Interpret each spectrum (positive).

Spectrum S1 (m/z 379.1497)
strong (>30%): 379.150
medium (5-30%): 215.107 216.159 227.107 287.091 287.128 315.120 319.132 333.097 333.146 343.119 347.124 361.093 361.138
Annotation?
Losses from the precursor: H2O to 361.138, CH4O to 347.124. It comes off at 8.7 min.

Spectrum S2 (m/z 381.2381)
strong (>30%): 381.238 [precursor]
medium (5-30%): 105.070 [C8H9+] 119.086 [C9H11+] 229.159 [C16H21O+ (C4H12N2O4 lost)] 246.185 [C16H24NO+ (C4H9NO4 lost)]
weak (<5%): 95.086 [C7H11+] 109.101 [C8H13+] 145.101 [C11H13+] 201.164 [C15H21+ (C5H12N2O5 lost)] 211.148 317.100 335.110 363.109 363.154
What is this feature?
Tentative composition C20H33N2O5+. This ion alone may not settle the call. Confidence 0.63. It comes off at 8.7 min.

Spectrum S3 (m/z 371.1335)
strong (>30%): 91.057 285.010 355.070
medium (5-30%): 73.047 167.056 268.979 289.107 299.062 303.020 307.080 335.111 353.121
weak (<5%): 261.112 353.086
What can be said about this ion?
Reads as siloxane background ion. Confidence 0.95. It comes off at 8.7 min.

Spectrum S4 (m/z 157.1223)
strong (>30%): 55.055 [C4H7+ (C5H10O2 lost)] 69.070 [C5H9+ (C4H8O2 lost)] 93.070 [C7H9+ (C2H8O2 lost)] 97.065 [C6H9O+ (C3H8O lost)] 97.101 [C7H13+ (C2H4O2 lost)] 111.080 [C7H11O+ (C2H6O lost)] 121.101 [C9H13+ (2 H2O lost)] 139.075 139.112 [C9H15O+ (H2O lost)]
medium (5-30%): 81.070 [C6H9+ (C3H8O2 lost)] 83.086 [C6H11+ (C3H6O2 lost)] 95.086 [C7H11+ (C2H6O2 lost)] 111.117 [C8H15+ (CH2O2 lost)] 157.122 [precursor]
What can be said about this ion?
Ion C9H17O2+, likely [M+H]+ of C9H16O2; structure open. Confidence 0.98. It comes off at 8.7 min.

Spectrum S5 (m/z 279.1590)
strong (>30%): 149.023 [C8H5O3+ (C8H18O lost)]
medium (5-30%): 57.070 [C4H9+] 219.065 261.124
weak (<5%): 111.044 [C6H7O2+ (C10H16O2 lost)] 167.034 175.087 191.071 205.086 [C12H13O3+ (C4H10O lost)] 221.045 233.129 247.107 247.144 261.074
Best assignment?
Tentatively Dibutyl phthalate, CCCCOC(=O)c1ccccc1C(=O)OCCCC or a related isomer (C16H22O4, [M+H]+). Likely class: Benzene and substituted derivatives. Confidence 0.52. It comes off at 8.7 min.
Possible structures for C16H22O4 [M+H]+ (probability): Dibutyl phthalate, CCCCOC(=O)c1ccccc1C(=O)OCCCC (16%); Octyl hydrogen phthalate, CCCCCCCCOC(=O)c1ccccc1C(=O)O (8%); Butyl isobutyl phthalate, CCCCOC(=O)c1ccccc1C(=O)OCC(C)C (5%); Diisobutyl phthalate, CC(C)COC(=O)c1ccccc1C(=O)OCC(C)C (5%); not listed (66%)

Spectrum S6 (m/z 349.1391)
strong (>30%): 317.151 349.139 [precursor]
medium (5-30%): 285.113 289.155 303.136 305.150 [C16H21N2O4+ (CO2 lost)] 317.113 [C16H17N2O5+ (CH4O lost)] 331.132
weak (<5%): 243.102 [C15H15O3+ (C2H6N2O3 lost)] 243.114 [C14H15N2O2+ (C3H6O4 lost)] 257.117 [C16H17O3+ (CH4N2O3 lost)] 289.119 [C15H17N2O4+ (C2H4O2 lost)] 303.121 331.166
Which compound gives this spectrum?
Tentative composition C17H21N2O6+. Confidence 0.57. It comes off at 8.7 min.

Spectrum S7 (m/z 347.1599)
strong (>30%): 315.134 [C17H19N2O4+ (CH4O lost)] 347.161 [precursor]
medium (5-30%): 241.097 [C14H13N2O2+ (C4H10O3 lost)]
weak (<5%): 242.105 255.113 283.109 287.140 329.113 329.149
Which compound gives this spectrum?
Tentatively COc1cc(-c2nc3c(n2O)C(=O)CC(C)(C)C3)cc(OC)c1OC or a related isomer (C18H22N2O5, [M+H]+). Confidence 0.52. It comes off at 8.7 min.

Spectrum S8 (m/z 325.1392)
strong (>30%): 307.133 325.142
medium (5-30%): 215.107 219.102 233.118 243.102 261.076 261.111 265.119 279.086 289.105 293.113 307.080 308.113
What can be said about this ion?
Losses from the precursor: NH3 to 308.113, CH4O to 293.113, C2H4O2 to 265.119. It comes off at 8.7 min.

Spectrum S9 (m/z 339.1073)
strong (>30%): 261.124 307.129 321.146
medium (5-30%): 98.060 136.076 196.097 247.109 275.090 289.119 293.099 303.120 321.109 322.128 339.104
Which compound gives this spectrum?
Tentative composition C16H19O8+. A better scan would help confirm this. It comes off at 8.7 min.

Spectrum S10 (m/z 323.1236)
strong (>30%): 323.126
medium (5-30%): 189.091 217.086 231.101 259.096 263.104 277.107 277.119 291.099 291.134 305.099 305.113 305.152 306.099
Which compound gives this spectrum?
Losses from the precursor: H2O to 305.113, CH2O2 to 277.119, C2H4O2 to 263.104. It comes off at 8.7 min.

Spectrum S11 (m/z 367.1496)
strong (>30%): 367.150 [precursor]
medium (5-30%): 243.102 [C15H15O3+ (C2H8N2O4 lost)] 257.080 [C15H13O4+ (C2H10N2O3 lost)] 275.090 285.112 303.085 303.121 317.115 321.097 [C16H17O7+ (CH6N2 lost)] 331.118 335.124 [C16H19N2O6+ (CH4O lost)] 349.092 349.139 [C17H21N2O6+ (H2O lost)] 350.121
What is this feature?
Tentative composition C17H23N2O7+. This ion alone may not settle the call. Confidence 0.85. It comes off at 8.7 min.

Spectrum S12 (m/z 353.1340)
strong (>30%): 289.106 335.124 [C16H19N2O6+ (H2O lost)] 353.134 [precursor]
medium (5-30%): 201.091 [C13H13O2+ (C3H8N2O5 lost)] 243.102 [C15H15O3+ (CH6N2O4 lost)] 261.112 [C15H17O4+ (CH4N2O3 lost)] 271.096 307.117 317.099 321.110 321.144 335.112 335.163 336.108 [C16H18NO7+ (NH3 lost)]
What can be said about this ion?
Tentative composition C16H21N2O7+. This spectrum alone may not be enough to confirm it. Confidence 0.71. It comes off at 8.7 min.

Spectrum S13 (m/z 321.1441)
strong (>30%): 321.145 [precursor]
medium (5-30%): 98.060 [C5H8NO+] 261.124 [C14H17N2O3+ (C2H4O2 lost)] 289.119 [C15H17N2O4+ (CH4O lost)] 303.136
weak (<5%): 229.086 [C14H13O3+ (C2H8N2O2 lost)] 229.123 [C15H17O2+ (CH4N2O3 lost)] 275.092 [C15H15O5+ (CH6N2 lost)] 275.104 275.127 275.140 [C15H19N2O3+ (CH2O2 lost)] 276.124 [C15H18NO4+ (CH3NO lost)] 303.098 304.118 [C16H18NO5+ (NH3 lost)]
Identity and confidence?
Ion formula C16H21N2O5+; adduct and structure open. Confidence 0.99. It comes off at 8.7 min.

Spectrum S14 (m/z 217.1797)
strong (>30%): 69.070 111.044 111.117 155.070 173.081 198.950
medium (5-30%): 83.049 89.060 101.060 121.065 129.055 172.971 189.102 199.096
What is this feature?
Ion C12H25O3+, likely [M+H]+ of C12H24O3; structure open. It comes off at 8.8 min.

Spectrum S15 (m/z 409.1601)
strong (>30%): 391.149 [C19H23N2O7+ (H2O lost)] 409.161 [precursor]
medium (5-30%): 257.117 [C16H17O3+ (C3H8N2O5 lost)] 271.096 [C16H15O4+ (C3H10N2O4 lost)] 299.128 [C18H19O4+ (CH6N2O4 lost)] 345.096 [C18H17O7+ (CH8N2O lost)] 345.134 359.127 363.104 363.146 373.092 373.135 377.135 [C18H21N2O7+ (CH4O lost)] 391.099
Identity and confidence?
Tentative composition C19H25N2O8+. A better scan would help confirm this. Confidence 0.77. It comes off at 8.8 min.

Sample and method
Source given for the study: environmental samples
Method: laboratory 24
Extract: PPL solid-phase extraction
Material: algae extract 15% in marine DOM
Title: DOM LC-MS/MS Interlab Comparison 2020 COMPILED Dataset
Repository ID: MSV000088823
